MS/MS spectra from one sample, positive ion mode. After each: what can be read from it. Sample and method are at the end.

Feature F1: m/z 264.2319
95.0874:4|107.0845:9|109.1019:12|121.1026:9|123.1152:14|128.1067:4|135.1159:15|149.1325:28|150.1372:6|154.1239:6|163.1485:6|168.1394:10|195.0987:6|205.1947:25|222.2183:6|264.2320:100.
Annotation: C17H30NO+; most likely C17H29NO as [M+H]+. No structure assigned. Class: Prenol lipids. RT = 5.7 min.
Peak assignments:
264.2320 = C17H30NO+ (precursor)
205.1947 = C15H25+ (loss of C2H5NO)
168.1394 = C10H18NO+ (loss of C7H12)
163.1485 = C12H19+
149.1325 = C11H17+
135.1159 = C10H15+
128.1067 = C7H14NO+
109.1019 = C8H13+
107.0845 = C8H11+
Ranked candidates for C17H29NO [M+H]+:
CC(=O)NC12CCCC(C)(CCC3C1CC3(C)C)C2, p=0.06
CC(=O)NC1CC(C)(C)C2CCC3(C)CCCC12C3, p=0.04
other, p=0.90

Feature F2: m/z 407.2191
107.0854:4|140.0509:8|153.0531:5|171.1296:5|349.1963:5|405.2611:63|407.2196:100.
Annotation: Tentative composition C24H32NaO4+. This scan alone may not settle the call. RT = 6.0 min

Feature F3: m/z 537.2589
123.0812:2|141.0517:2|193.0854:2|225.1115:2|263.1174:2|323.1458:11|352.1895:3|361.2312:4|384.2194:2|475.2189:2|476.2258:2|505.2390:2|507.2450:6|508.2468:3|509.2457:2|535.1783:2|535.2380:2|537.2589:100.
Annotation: Precursor loses CH2O to 507.2450. Small ions: 123.0812 C8H11O+. Formula: undetermined. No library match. RT = 5.8 min

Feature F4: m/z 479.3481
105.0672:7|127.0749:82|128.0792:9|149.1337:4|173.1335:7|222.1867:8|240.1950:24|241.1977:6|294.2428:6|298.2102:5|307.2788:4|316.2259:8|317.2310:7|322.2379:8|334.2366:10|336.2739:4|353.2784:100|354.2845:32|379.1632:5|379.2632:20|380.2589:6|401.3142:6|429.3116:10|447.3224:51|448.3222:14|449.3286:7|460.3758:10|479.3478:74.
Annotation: Tentative composition C27H47N2O5+. RT = 5.6 min.
Peak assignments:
479.3478 = C27H47N2O5+ (precursor)
447.3224 = C26H43N2O4+ (loss of CH4O)
429.3116 = C26H41N2O3+ (loss of CH6O2)
401.3142 = C25H41N2O2+ (loss of C2H6O3)
380.2589 = C25H34NO2+ (loss of C2H13NO3)
379.2632 = C26H35O2+
353.2784 = C20H37N2O3+
336.2739 = C17H38NO5+
334.2366 = C20H32NO3+
322.2379 = C19H32NO3+
317.2310 = C17H33O5+
316.2259 = C20H30NO2+
294.2428 = C18H32NO2+
240.1950 = C14H26NO2+
173.1335 = C13H17+
127.0749 = C7H11O2+

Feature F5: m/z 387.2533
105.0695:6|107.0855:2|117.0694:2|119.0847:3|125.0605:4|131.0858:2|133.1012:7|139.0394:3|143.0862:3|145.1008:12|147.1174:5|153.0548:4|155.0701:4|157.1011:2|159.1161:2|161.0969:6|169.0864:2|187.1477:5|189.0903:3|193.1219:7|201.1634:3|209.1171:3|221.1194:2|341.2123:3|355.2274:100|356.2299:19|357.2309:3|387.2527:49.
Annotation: C24H35O4+; most likely C24H34O4 as [M+H]+. No structure assigned. RT = 5.9 min.
Peak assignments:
387.2527 = C24H35O4+ (precursor)
355.2274 = C23H31O3+ (loss of CH4O)
193.1219 = C12H17O2+
187.1477 = C14H19+
161.0969 = C11H13O+
153.0548 = C8H9O3+
147.1174 = C11H15+
145.1008 = C11H13+
133.1012 = C10H13+
105.0695 = C8H9+

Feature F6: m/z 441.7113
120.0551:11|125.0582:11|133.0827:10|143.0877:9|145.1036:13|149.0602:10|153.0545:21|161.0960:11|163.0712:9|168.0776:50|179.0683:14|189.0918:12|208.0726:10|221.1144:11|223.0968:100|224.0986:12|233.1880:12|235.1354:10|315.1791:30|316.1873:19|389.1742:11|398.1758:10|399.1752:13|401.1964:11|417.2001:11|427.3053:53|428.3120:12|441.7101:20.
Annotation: Small ions: 120.0551 C6H6N3+. Formula: undetermined. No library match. RT = 5.6 min

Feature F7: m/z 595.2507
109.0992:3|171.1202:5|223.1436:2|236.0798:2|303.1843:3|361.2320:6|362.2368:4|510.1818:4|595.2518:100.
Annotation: Tentative composition C31H40NaO10+. Another ion of the same compound would help confirm this. RT = 6.0 min

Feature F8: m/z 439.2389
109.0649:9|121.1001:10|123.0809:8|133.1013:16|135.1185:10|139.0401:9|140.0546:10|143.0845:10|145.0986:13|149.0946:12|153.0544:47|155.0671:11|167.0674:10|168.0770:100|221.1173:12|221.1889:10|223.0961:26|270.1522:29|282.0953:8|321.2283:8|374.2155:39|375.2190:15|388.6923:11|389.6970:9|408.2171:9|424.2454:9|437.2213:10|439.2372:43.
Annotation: Small ions: 133.1013 C10H13+, 123.0809 C8H11O+. Formula: undetermined. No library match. RT = 5.9 min

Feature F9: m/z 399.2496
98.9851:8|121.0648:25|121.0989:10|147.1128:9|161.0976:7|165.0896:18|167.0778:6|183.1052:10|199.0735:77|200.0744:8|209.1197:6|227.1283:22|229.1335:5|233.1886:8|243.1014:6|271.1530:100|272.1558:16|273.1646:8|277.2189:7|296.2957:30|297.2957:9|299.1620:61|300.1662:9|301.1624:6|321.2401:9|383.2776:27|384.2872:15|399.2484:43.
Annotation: Tentative composition C18H40O7P+. RT = 5.7 min

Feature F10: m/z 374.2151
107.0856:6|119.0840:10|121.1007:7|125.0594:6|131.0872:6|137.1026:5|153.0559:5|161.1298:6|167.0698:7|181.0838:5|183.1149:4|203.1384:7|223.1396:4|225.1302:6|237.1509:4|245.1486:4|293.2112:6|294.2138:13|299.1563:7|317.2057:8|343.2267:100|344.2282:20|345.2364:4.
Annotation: Small ions: 121.1007 C9H13+, 107.0856 C8H11+. Formula: undetermined. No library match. RT = 5.9 min

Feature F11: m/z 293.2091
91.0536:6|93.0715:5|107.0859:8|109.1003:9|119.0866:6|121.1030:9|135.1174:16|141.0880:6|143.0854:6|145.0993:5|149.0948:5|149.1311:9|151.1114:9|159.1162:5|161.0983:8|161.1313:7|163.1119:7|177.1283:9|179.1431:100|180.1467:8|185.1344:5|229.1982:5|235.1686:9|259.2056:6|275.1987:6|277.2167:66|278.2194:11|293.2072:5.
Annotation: Tentative composition C18H29O3+. This scan alone may not settle the call. RT = 5.7 min.
Peak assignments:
275.1987 = C18H27O2+ (loss of H2O)
235.1686 = C15H23O2+ (loss of C3H6O)
179.1431 = C12H19O+
177.1283 = C12H17O+
163.1119 = C11H15O+
161.1313 = C12H17+
159.1162 = C12H15+
151.1114 = C10H15O+
143.0854 = C11H11+
135.1174 = C10H15+
109.1003 = C8H13+
107.0859 = C8H11+
91.0536 = C7H7+

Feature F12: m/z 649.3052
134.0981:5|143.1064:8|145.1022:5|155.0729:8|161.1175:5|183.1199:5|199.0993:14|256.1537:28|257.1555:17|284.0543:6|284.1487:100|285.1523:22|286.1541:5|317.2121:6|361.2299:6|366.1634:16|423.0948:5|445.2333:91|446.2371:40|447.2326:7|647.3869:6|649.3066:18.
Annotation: C35H45N4O6S+; most likely C35H44N4O6S as [M+H]+. No structure assigned. Class: Carboxylic acids and derivatives. RT = 5.9 min.
Peak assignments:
649.3066 = C35H45N4O6S+ (precursor)
361.2299 = C21H33N2OS+
284.1487 = C14H22NO5+
256.1537 = C13H22NO4+
199.0993 = C13H13NO+•
183.1199 = C11H19S+
161.1175 = C8H17O3+
145.1022 = C11H13+
143.1064 = C8H15O2+

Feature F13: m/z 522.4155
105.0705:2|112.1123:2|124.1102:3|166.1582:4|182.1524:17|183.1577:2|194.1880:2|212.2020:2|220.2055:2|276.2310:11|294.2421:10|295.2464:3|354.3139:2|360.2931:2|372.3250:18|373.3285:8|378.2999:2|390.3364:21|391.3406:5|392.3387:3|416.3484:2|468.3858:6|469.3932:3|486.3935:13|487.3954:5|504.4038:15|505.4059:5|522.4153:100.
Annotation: C31H56NO5+; most likely C31H55NO5 as [M+H]+. No structure assigned. RT = 5.8 min.
Peak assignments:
522.4153 = C31H56NO5+ (precursor)
504.4038 = C31H54NO4+ (loss of H2O)
486.3935 = C31H52NO3+ (loss of 2 H2O)
469.3932 = C31H51NO2+•
468.3858 = C31H50NO2+ (loss of 3 H2O)
390.3364 = C25H44NO2+
378.2999 = C23H40NO3+
372.3250 = C25H42NO+
294.2421 = C18H32NO2+
276.2310 = C18H30NO+
220.2055 = C15H26N+
212.2020 = C13H26NO+
166.1582 = C11H20N+
112.1123 = C7H14N+
105.0705 = C8H9+

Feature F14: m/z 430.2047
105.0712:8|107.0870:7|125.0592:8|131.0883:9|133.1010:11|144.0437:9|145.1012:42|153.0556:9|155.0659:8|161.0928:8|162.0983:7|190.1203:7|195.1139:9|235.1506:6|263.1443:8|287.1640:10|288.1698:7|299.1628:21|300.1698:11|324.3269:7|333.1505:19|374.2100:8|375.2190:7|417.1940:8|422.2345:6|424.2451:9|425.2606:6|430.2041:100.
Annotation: Small ions: 145.1012 C11H13+, 133.1010 C10H13+. Formula: undetermined. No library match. RT = 6.0 min

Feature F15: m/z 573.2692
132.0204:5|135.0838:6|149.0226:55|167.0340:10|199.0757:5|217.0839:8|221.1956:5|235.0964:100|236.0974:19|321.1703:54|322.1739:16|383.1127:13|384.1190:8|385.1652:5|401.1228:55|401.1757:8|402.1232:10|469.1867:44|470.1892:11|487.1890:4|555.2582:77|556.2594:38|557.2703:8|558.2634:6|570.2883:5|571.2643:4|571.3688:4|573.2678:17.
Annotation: Tentative composition C31H41O10+. RT = 6.0 min.
Peak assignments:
555.2582 = C31H39O9+ (loss of H2O)
469.1867 = C26H29O8+
401.1228 = C21H21O8+
385.1652 = C22H25O6+
383.1127 = C21H19O7+
321.1703 = C18H25O5+
235.0964 = C13H15O4+
199.0757 = C13H11O2+
167.0340 = C8H7O4+
149.0226 = C8H5O3+

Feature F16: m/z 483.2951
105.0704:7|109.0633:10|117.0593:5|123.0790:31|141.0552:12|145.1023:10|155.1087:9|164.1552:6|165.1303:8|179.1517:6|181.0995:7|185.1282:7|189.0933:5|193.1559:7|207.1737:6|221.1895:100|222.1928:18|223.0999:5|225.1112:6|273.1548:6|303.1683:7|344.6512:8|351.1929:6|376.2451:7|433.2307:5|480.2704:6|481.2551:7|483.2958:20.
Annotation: Small ions: 141.0552 C7H9O3+, 105.0704 C8H9+. Formula: undetermined. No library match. RT = 5.8 min

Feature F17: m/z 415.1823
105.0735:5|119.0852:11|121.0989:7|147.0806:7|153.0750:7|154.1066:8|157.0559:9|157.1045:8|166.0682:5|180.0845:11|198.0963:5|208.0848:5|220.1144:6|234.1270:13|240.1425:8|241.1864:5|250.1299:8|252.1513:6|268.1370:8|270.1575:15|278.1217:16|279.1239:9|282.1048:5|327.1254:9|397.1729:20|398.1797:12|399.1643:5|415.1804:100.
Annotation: Precursor loses H2O to 397.1729. Small ions: 119.0852 C9H11+. Formula: undetermined. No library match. RT = 5.7 min

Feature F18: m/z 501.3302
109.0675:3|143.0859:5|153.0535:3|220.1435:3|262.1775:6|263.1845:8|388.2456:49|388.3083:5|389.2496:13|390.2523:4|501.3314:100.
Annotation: Tentative composition C27H46N2NaO5+. This scan alone may not settle the call. RT = 5.6 min.
Peak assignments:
501.3314 = C27H46N2NaO5+ (precursor)
263.1845 = C13H27O5+
262.1775 = C14H25NNaO2+
153.0535 = C8H9O3+
143.0859 = C11H11+

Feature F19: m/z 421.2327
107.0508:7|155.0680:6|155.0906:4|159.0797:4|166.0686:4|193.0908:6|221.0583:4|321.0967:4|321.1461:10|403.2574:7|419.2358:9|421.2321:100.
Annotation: Tentative composition C18H39NaO7P+. RT = 5.7 min

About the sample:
Organism: Cyanobacteria
Acquired on: maXis
Study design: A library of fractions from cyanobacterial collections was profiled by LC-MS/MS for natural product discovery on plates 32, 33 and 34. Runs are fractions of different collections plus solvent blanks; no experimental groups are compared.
Data set: Cyanobacteria Plate 32 33 34
